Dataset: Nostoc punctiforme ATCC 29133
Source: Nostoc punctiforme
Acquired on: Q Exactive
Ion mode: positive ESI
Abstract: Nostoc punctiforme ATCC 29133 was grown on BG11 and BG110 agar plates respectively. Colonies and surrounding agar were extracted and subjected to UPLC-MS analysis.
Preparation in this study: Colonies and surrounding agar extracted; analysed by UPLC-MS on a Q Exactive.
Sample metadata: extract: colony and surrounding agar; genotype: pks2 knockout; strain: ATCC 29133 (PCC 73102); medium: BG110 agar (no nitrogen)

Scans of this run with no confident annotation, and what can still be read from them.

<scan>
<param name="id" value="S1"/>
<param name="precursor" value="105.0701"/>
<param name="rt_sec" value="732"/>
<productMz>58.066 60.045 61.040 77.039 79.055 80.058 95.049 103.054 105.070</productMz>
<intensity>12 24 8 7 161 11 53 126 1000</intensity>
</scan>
Fragments with one fitting formula: 103.054 C8H7+, 79.055 C6H7+. No confident formula. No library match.

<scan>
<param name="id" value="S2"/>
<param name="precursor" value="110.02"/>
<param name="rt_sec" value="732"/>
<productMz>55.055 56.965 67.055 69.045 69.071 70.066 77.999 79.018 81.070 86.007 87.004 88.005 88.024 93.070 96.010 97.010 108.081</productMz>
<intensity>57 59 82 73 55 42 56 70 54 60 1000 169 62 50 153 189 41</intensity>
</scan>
Likely magnesium adduct ion: MgC2H4N3O+. A better scan would help confirm this.

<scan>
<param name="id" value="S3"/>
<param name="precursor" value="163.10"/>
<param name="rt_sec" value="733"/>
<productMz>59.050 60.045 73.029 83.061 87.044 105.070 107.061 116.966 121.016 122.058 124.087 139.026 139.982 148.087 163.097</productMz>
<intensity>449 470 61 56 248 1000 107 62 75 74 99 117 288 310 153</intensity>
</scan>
Fragments with one fitting formula: 105.070 C8H9+, 83.061 C4H7N2+. No confident formula. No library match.

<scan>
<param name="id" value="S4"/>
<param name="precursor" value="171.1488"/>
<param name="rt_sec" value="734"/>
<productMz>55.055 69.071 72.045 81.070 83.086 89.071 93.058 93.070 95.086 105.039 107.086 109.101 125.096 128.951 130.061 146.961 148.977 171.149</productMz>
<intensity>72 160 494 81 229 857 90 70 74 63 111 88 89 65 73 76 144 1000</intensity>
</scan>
Fragments with one fitting formula: 109.101 C8H13+, 95.086 C7H11+, 89.071 C3H9N2O+, 83.086 C6H11+, 81.070 C6H9+, 72.045 C3H6NO+, 69.071 C5H9+, 55.055 C4H7+. No confident formula. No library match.

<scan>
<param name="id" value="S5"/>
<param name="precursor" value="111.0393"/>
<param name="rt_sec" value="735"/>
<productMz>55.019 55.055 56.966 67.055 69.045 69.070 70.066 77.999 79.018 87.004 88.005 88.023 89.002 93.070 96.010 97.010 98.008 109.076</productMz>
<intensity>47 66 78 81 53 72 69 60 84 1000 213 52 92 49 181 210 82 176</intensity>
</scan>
No confident formula. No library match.

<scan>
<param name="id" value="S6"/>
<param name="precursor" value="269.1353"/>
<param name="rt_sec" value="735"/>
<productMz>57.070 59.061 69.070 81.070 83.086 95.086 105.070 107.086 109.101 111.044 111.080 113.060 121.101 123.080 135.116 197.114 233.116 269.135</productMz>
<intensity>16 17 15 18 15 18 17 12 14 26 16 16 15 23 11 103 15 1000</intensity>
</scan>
Fragments with one fitting formula: 113.060 C6H9O2+, 111.080 C7H11O+, 105.070 C8H9+, 95.086 C7H11+, 83.086 C6H11+, 81.070 C6H9+, 59.061 C2H7N2+, 57.070 C4H9+. No confident formula. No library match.

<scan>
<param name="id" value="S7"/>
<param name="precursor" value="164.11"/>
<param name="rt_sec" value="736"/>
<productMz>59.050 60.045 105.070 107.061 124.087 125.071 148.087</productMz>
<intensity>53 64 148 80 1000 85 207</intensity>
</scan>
Fragments with one fitting formula: 60.045 C2H6NO+, 59.050 C3H7O+. No confident formula. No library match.

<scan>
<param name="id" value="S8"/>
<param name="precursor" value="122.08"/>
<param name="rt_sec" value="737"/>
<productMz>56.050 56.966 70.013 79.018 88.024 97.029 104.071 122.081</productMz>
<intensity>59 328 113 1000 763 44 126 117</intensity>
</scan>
Fragments with one fitting formula: 104.071 C4H10NO2+. No confident formula. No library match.
